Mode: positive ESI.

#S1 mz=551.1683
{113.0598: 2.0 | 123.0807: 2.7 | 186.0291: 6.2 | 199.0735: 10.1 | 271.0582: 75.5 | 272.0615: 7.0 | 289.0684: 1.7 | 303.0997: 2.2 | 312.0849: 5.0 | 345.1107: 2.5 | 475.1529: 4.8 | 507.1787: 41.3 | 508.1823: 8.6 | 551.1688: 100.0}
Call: Neutral losses: CO2 to 507.1787. Formula candidates: C26H32O11P+, score 0.14. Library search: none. RT 443 s.

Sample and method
Organism or sample type: Streptomyces sp.
Mass spectrometer: Q Exactive
Time: 14 days
Material: culture extract
Medium: ISP-2 agar
Method: C18 reversed phase, positive mode DDA, Q Exactive
Extract: methanol
Data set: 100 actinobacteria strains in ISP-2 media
